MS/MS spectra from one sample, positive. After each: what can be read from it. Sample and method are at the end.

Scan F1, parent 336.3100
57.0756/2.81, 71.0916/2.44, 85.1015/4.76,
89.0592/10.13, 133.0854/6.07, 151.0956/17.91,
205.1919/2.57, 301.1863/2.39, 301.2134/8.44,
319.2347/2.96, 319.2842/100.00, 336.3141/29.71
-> [M+NH4]+ of C18H38O4; a weak lead is Triethylene Glycol Monododecyl Ether, CCCCCCCCCCCCOCCOCCOCCO or something close to it. Class: Organooxygen compounds. Retention time: 113 s.
Chance of each structure for C18H38O4 [M+NH4]+: Triethylene Glycol Monododecyl Ether, CCCCCCCCCCCCOCCOCCOCCO: 65%; 2-[2-[2-(10-methylundecoxy)ethoxy]ethoxy]ethanol, CC(C)CCCCCCCCCOCCOCCOCCO: 7%; 2-[2-[2-(3-methylundecoxy)ethoxy]ethoxy]ethanol, CCCCCCCCC(C)CCOCCOCCOCCO: 4%; 2-[2-[2-(9-methylundecoxy)ethoxy]ethoxy]ethanol, CCC(C)CCCCCCCCOCCOCCOCCO: 4%; something else: 20%
Annotated peaks: m/z 85.1015 C6H13+; m/z 151.0956 C6H15O4+ (loss of C12H27N); m/z 319.2842 C18H39O4+ (loss of NH3); m/z 336.3141 precursor

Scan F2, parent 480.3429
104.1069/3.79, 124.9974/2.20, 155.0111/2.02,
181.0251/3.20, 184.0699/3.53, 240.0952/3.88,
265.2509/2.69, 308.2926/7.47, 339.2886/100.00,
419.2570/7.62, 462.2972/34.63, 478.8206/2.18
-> Ion formula probably C24H51NO6P+. Retention time: 112 s.
Annotated peaks: m/z 308.2926 C20H38NO+ (loss of C4H13O5P); m/z 339.2886 C21H39O3+ (loss of C3H12NO3P)

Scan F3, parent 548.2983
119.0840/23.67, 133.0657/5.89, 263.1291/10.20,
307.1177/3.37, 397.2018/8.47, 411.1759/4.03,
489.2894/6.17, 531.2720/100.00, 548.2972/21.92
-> Ion C33H42NO6+, likely [M+NH4]+ of C33H38O6; structure open. Retention time: 130 s.
Annotated peaks: m/z 263.1291 C18H17NO+•; m/z 397.2018 C24H29O5+ (loss of C9H13NO); m/z 531.2720 C33H39O6+ (loss of NH3); m/z 548.2972 precursor

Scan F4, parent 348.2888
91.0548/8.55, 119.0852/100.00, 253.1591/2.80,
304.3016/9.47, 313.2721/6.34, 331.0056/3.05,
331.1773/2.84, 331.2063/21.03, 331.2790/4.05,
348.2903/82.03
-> By mass alone: 119.0852 C9H11+, 91.0548 C7H7+. Tentative formulas, best first: C22H38NO2+ 0.39. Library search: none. Retention time: 121 s.

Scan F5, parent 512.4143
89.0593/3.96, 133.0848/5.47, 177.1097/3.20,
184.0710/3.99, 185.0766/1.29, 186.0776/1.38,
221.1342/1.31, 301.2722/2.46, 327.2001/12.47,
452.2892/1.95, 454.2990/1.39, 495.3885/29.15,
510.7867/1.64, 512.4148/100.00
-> Ion C26H58NO8+, likely [M+NH4]+ of C26H54O8; structure open. Class: Organooxygen compounds. This scan alone may not settle the call. Retention time: 100 s.
Chance of each structure for C26H54O8 [M+NH4]+: Dodecylheptaglycol, CCCCCCCCCCCCOCCOCCOCCOCCOCCOCCOCCO: 14%; CCCCCCCCCCC(C)OCCOCCOCCOCCOCCOCCOCCO (in silico): 6%; CCCCCCCC(CCCC)OCCOCCOCCOCCOCCOCCOCCO: 5%; something else: 75%
Annotated peaks: m/z 89.0593 C4H9O2+; m/z 133.0848 C6H13O3+; m/z 327.2001 C14H31O8+ (loss of C12H27N); m/z 495.3885 C26H55O8+ (loss of NH3); m/z 512.4148 precursor

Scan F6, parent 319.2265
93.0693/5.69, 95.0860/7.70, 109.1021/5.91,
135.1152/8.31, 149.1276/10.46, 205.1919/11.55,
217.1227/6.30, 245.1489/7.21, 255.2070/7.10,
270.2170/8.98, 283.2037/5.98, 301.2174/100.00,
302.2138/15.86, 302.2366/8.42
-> Tentative formulas, best first: C20H31O3+ 0.94. Top candidate: [M+H]+ of C20H30O3. If C20H31O3+: fragments: 301.2174 C20H29O2+, 283.2037 C20H27O+, 217.1227 C14H17O2+, 95.0860 C7H11+, 93.0693 C7H9+. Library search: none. Retention time: 111 s.

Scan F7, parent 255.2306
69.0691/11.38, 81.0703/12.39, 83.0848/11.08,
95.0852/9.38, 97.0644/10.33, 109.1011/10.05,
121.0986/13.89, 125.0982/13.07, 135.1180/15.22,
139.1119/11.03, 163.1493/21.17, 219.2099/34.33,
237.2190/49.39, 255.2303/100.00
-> The ion is C16H31O2+. Retention time: 126 s.

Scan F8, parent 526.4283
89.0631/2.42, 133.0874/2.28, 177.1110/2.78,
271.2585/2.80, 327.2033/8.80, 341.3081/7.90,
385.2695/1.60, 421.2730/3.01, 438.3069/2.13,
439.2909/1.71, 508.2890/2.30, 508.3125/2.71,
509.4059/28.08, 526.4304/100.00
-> Ion formula probably C27H60NO8+. This scan alone may not settle the call. Retention time: 119 s.
Annotated peaks: m/z 509.4059 C27H57O8+ (loss of NH3); m/z 526.4304 precursor

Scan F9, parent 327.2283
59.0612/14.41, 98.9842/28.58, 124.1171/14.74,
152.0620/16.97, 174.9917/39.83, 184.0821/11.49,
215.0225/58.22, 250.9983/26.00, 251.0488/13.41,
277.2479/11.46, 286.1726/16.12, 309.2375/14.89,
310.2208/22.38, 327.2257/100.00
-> Ion formula probably C20H32NaO2+. This ion alone may not settle the call. Retention time: 113 s.

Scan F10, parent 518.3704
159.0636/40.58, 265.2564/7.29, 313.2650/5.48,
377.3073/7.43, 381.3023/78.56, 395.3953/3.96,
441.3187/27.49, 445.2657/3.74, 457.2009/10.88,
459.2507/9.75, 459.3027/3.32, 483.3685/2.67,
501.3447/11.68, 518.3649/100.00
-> Ion formula probably C27H52NO8+. This scan alone may not settle the call. Retention time: 112 s.
Annotated peaks: m/z 381.3023 C26H39NO+•; m/z 441.3187 C25H45O6+ (loss of C2H7NO2); m/z 518.3649 precursor

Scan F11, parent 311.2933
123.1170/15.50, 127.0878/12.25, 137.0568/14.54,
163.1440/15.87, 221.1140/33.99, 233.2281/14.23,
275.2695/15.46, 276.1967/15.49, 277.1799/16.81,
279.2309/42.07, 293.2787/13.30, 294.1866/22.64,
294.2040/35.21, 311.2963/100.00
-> Ion formula probably C20H39O2+. This scan alone may not settle the call. Retention time: 108 s.

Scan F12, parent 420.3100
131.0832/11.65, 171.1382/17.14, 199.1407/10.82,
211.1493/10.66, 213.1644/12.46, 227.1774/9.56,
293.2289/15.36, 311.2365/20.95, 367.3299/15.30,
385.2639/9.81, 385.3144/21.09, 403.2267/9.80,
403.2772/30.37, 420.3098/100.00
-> Ion formula probably C25H42NO4+. Retention time: 127 s.

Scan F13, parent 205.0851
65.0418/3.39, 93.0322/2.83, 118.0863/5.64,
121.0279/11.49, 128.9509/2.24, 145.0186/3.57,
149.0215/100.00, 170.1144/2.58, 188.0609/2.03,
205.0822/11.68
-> The ion is C12H13O3+. This scan alone may not settle the call. Some main peaks are unassigned, so the spectrum may be mixed. Retention time: 125 s.

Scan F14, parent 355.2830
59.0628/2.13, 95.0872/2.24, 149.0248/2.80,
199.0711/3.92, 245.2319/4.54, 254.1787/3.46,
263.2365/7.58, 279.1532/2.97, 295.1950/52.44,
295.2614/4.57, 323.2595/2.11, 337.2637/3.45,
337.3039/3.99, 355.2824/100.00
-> Ion formula probably C21H39O4+. This scan alone may not settle the call. Retention time: 128 s.

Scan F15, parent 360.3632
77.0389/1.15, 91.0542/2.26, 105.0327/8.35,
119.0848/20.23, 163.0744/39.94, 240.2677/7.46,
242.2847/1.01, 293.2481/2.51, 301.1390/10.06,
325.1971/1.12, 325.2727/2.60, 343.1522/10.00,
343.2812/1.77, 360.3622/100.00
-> Ion formula probably C25H46N+. Retention time: 105 s.

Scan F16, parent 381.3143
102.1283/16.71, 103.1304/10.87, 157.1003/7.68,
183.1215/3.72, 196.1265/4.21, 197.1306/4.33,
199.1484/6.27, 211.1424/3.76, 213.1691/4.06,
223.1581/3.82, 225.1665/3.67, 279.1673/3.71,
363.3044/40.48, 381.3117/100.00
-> Losses from the precursor: H2O to 363.3044. By mass alone: 157.1003 C12H13+, 102.1283 C6H16N+. No formula scored well. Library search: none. Retention time: 128 s.

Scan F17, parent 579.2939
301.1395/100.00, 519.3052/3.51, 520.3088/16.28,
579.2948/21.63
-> The ion is C32H44NaO8+. This scan alone may not settle the call. Retention time: 117 s.
Annotated peaks: m/z 301.1395 C16H22NaO4+; m/z 579.2948 precursor

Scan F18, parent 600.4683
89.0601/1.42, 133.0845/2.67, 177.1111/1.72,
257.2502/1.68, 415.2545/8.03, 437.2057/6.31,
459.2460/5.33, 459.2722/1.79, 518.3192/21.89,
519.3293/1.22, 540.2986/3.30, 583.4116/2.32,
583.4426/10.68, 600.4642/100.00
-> The ion is C30H66NO10+. Retention time: 91 s.

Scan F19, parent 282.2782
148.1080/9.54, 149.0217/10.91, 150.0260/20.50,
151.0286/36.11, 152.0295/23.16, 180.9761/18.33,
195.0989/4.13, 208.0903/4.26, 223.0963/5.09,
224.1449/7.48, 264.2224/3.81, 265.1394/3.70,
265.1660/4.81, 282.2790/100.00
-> Ion formula probably C18H36NO+. This scan alone may not settle the call. Retention time: 105 s.

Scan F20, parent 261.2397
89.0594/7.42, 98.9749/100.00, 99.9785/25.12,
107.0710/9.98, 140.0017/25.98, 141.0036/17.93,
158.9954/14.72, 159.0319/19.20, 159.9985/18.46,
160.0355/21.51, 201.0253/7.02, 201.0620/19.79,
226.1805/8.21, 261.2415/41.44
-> No formula scored well. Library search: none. Retention time: 96 s.

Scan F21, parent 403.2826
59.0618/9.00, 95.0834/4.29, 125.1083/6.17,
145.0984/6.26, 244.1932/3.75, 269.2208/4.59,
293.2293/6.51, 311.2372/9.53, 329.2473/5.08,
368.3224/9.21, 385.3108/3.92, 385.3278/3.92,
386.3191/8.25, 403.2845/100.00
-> Ion formula probably C25H39O4+. This scan alone may not settle the call. Retention time: 121 s.

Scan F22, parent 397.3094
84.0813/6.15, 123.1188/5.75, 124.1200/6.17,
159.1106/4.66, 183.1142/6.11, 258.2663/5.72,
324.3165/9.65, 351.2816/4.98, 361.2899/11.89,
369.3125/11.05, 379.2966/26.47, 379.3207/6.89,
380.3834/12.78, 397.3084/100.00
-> Losses from the precursor: CO to 369.3125. By mass alone: 84.0813 C5H10N+. Often a marker: 84.0813 (lysine or pipecolate immonium); isomers are possible. No formula scored well. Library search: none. Retention time: 118 s.

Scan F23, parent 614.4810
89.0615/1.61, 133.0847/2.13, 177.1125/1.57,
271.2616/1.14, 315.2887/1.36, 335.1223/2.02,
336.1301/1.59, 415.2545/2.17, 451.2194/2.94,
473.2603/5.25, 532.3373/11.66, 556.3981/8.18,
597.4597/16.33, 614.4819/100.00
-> Ion C31H68NO10+, likely [M+NH4]+ of C31H64O10; structure open. Retention time: 119 s.

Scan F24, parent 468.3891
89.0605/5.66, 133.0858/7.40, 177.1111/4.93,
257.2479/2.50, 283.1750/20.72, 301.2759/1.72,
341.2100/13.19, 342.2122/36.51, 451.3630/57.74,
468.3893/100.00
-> Ion C24H54NO7+, likely [M+NH4]+ of C24H50O7; structure open. Class: Organooxygen compounds. Retention time: 103 s.
Chance of each structure for C24H50O7 [M+NH4]+: Hexaethylene glycol monododecyl ether, CCCCCCCCCCCCOCCOCCOCCOCCOCCOCCO: 32%; CCCCCCCCCCC(C)OCCOCCOCCOCCOCCOCCO (in silico): 4%; CCCCCCCC(CCCC)OCCOCCOCCOCCOCCOCCO: 3%; something else: 61%
Annotated peaks: m/z 257.2479 C16H33O2+; m/z 283.1750 C12H27O7+ (loss of C12H27N); m/z 451.3630 C24H51O7+ (loss of NH3); m/z 468.3893 precursor

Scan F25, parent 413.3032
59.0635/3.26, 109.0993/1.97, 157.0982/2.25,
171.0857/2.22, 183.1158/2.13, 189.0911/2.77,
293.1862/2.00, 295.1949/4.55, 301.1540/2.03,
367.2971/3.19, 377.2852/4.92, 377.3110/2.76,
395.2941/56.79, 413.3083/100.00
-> Tentative formulas, best first: C27H41O3+ 0.86. If C27H41O3+: fragment formulas: 395.2941 C27H39O2+, 377.2852 C27H37O+, 367.2971 C26H39O+, 189.0911 C12H13O2+. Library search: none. Retention time: 129 s.

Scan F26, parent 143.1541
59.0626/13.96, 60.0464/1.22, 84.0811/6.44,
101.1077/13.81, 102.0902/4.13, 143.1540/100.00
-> Ion C8H19N2+, likely [M+H]+ of C8H18N2; structure open. Class: Organonitrogen compounds. Retention time: 120 s.
Chance of each structure for C8H18N2 [M+H]+: N,N'-di(propan-2-yl)ethene-1,2-diamine, CC(C)NC=CNC(C)C: 6%; N,N'-di(propan-2-yl)ethanimidamide, CC(=NC(C)C)NC(C)C: 6%; something else: 88%
Annotated peaks: m/z 84.0811 C5H10N+ (loss of C3H9N); m/z 101.1077 C5H13N2+ (loss of C3H6); m/z 143.1540 precursor

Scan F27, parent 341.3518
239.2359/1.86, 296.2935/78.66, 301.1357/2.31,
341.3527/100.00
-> Ion C21H45N2O+, likely [M+H]+ of C21H44N2O; structure open. Retention time: 126 s.
Chance of each structure for C21H44N2O [M+H]+: N-[3-(dimethylamino)propyl]hexadecanamide, CCCCCCCCCCCCCCCC(=O)NCCCN(C)C: 46%; something else: 54%
Annotated peaks: m/z 296.2935 C19H38NO+ (loss of C2H7N); m/z 341.3527 precursor

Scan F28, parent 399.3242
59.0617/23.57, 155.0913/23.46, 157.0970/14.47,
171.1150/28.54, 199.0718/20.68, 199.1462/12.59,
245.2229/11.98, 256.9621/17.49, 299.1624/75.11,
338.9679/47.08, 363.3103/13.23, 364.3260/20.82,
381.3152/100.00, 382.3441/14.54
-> By mass alone: 157.0970 C7H13N2O2+. No formula scored well. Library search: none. Retention time: 121 s.

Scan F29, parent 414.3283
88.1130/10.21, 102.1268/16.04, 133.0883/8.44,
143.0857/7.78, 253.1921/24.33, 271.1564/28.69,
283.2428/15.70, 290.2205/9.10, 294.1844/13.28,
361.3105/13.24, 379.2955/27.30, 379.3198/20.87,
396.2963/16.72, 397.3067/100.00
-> By mass alone: 143.0857 C11H11+, 102.1268 C6H16N+. No formula scored well. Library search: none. Retention time: 100 s.

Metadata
Organism: Mus musculus
This injection: genotype: RAGE knockout; method: QTOF positive mode; treatment: BSA (control); material: macrophages
Project: Metabolomics Workbench ST000684 - GNPS - Effect of fatty acids on macrophage (wild type versus knockout) lipid levels
